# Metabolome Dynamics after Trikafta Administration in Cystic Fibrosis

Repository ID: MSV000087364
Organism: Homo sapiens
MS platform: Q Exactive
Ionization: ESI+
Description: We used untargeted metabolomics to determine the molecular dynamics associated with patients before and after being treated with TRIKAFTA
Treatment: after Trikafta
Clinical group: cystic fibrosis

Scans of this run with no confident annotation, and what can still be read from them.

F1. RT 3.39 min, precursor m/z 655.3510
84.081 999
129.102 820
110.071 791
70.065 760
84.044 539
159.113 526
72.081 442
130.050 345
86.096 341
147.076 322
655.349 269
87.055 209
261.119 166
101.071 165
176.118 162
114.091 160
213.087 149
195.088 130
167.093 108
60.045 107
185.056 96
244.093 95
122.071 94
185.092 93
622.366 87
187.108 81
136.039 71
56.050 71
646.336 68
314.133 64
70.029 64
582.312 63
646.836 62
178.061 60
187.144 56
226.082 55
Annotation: Small ions: 167.093 C7H11N4O+, 159.113 C7H15N2O2+, 147.076 C5H11N2O3+, 130.050 C5H8NO3+, 129.102 C6H13N2O+, 122.071 C6H8N3+, 114.091 C6H12NO+, 110.071 C5H8N3+, 101.071 C4H9N2O+, 87.055 C3H7N2O+, 86.096 C5H12N+, 84.081 C5H10N+, 84.044 C4H6NO+, 72.081 C4H10N+, 70.065 C4H8N+, 70.029 C3H4NO+, 60.045 C2H6NO+, 56.050 C3H6N+. Possible markers: 110.071 (histidine immonium), 86.096 (leucine or isoleucine immonium), 84.081 (lysine or pipecolate immonium). Ranked ion formulas (unconfirmed): C26H51N6O13+ (score 0.11, explains 100%).

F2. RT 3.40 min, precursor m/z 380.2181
72.081 999 C4H10N+
171.149 345 C9H19N2O+
199.144 230 C10H19N2O2+
55.055 66 C4H7+
182.081 55 C9H12NO3+
136.076 45 C8H10NO+
281.149 29
86.096 24
165.055 22
70.065 16
84.044 13
123.044 13
110.071 11
Annotation: Likely Val-Val-Tyr, CC(C)C(N)C(=O)NC(C(=O)NC(Cc1ccc(O)cc1)C(=O)O)C(C)C or a close isomer (C19H29N3O5, [M+H]+). Confidence 0.71.
Ranked candidates for C19H29N3O5 [M+H]+: 71% Val-Val-Tyr, CC(C)C(N)C(=O)NC(C(=O)NC(Cc1ccc(O)cc1)C(=O)O)C(C)C | 29% not listed

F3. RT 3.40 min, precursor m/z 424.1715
120.081 999 C8H10N+
84.044 983 C4H6NO+
166.086 960 C9H12NO2+
102.055 424 C4H8NO2+
241.082 223 C10H13N2O5+
259.092 161 C10H15N2O6+
231.096 137
167.082 132 C8H11N2O2+
195.076 121 C9H11N2O3+
213.087 102 C9H13N2O4+
129.066 94 C5H9N2O2+
277.118 66 C14H17N2O4+
56.050 64 C3H6N+
168.065 55 C8H10NO3+
122.060 42 C7H8NO+
85.028 39
84.081 35
129.102 33
103.054 27
388.150 22
130.050 21
131.049 20
86.096 20
149.060 16
406.162 14
186.076 12
150.055 12
136.076 11
70.065 11
186.091 11
424.172 11 precursor
Annotation: [M+H]+ of C19H25N3O8; a weak lead is Glu-Glu-Phe, NC(CCC(=O)O)C(=O)NC(CCC(=O)O)C(=O)NC(Cc1ccccc1)C(=O)O or something close to it. Class: Polypeptides. Confidence 0.68.
Ranked candidates for C19H25N3O8 [M+H]+: 68% Glu-Glu-Phe, NC(CCC(=O)O)C(=O)NC(CCC(=O)O)C(=O)NC(Cc1ccccc1)C(=O)O | 32% not listed

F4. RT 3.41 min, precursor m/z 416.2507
72.081 999 C4H10N+
70.065 811 C4H8N+
86.096 433 C5H12N+
171.113 185 C8H15N2O2+
270.181 180 C13H24N3O3+
129.102 132 C6H13N2O+
141.102 127 C7H13N2O+
71.069 123
147.076 99 C5H11N2O3+
169.097 85 C8H13N2O2+
143.118 74 C7H15N2O+
341.217 72 C16H29N4O4+ loss of C2H5NO2
55.055 61 C4H7+
225.160 49 C12H21N2O2+
170.101 46
157.097 44 C7H13N2O2+
246.145 44 C10H20N3O4+
313.223 43 C15H29N4O3+
284.124 40
285.128 37
142.106 34
84.081 33
69.070 29
228.133 26
132.102 26
247.131 19
197.130 17
110.072 14
56.050 13
303.169 13
141.066 11
303.140 11
319.171 10
Annotation: Likely formula C18H33N5O6 ([M+H]+, ion C18H34N5O6+). Confidence 0.89.

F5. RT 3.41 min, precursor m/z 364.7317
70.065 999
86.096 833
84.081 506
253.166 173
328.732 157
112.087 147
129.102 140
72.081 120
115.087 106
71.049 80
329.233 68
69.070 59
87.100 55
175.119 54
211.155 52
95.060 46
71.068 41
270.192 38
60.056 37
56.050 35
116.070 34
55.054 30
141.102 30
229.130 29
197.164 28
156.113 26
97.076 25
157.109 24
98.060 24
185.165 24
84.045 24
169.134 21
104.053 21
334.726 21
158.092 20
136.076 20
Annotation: Small ions: 129.102 C6H13N2O+, 115.087 C5H11N2O+, 112.087 C5H10N3+, 86.096 C5H12N+, 84.081 C5H10N+, 72.081 C4H10N+, 71.049 C4H7O+, 70.065 C4H8N+, 69.070 C5H9+. Possible markers: 86.096 (leucine or isoleucine immonium), 84.081 (lysine or pipecolate immonium), 70.065 (proline immonium).

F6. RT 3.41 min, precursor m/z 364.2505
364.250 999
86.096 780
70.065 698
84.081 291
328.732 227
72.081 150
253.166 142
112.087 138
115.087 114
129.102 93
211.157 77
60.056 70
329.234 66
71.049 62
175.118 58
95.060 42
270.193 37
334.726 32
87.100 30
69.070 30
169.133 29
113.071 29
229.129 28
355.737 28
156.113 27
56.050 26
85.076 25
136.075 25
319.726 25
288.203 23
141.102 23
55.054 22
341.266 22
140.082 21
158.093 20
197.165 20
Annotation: Small ions: 129.102 C6H13N2O+, 115.087 C5H11N2O+, 112.087 C5H10N3+, 95.060 C5H7N2+, 86.096 C5H12N+, 84.081 C5H10N+, 72.081 C4H10N+, 71.049 C4H7O+, 70.065 C4H8N+. Possible markers: 86.096 (leucine or isoleucine immonium), 84.081 (lysine or pipecolate immonium), 70.065 (proline immonium).

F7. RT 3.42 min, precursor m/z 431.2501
72.081 999 C4H10N+
86.096 982 C5H12N+
247.129 482 C10H19N2O5+
185.128 394 C9H17N2O2+
148.060 219 C5H10NO4+
84.081 192 C5H10N+
157.134 185 C8H17N2O+
143.118 182 C7H15N2O+
129.102 139 C6H13N2O+
284.197 135 C14H26N3O3+
84.044 122 C4H6NO+
130.050 105 C5H8NO3+
431.249 77 precursor
70.065 71 C4H8N+
239.175 64 C13H23N2O2+
55.054 64 C4H7+
171.113 60 C8H15N2O2+
102.055 49 C4H8NO2+
318.165 45 C13H24N3O6+
69.070 44 C5H9+
147.076 35
260.196 32
170.045 27
253.165 21
85.084 21
187.071 19
120.081 16
110.071 16
56.050 14
254.168 14
112.087 13
204.099 12
57.058 11
130.106 11
Annotation: Likely formula C19H34N4O7 ([M+H]+, ion C19H35N4O7+). Confidence 0.85.

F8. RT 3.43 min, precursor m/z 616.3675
129.102 999 C6H13N2O+
86.096 943 C5H12N+
616.366 640 precursor
84.081 603 C5H10N+
186.124 272 C8H16N3O2+
70.065 205 C4H8N+
157.134 188 C8H17N2O+
185.129 130 C9H17N2O2+
319.161 91 C12H23N4O6+
262.139 74 C10H20N3O5+
432.245 69 C18H34N5O7+
120.081 65 C8H10N+
72.081 51 C4H10N+
136.076 51 C8H10NO+
110.071 47 C5H8N3+
169.097 40 C8H13N2O2+
299.207 40
141.102 35
483.329 35
139.087 24
56.050 21
355.236 21
468.768 20
115.087 20
245.113 19
101.107 19
84.044 18
469.272 17
171.113 17
298.214 15
127.087 14
242.151 13
91.054 11
85.084 11
112.087 11
143.118 10
Annotation: Ion formula probably C27H50N7O9+. Confidence 0.59.
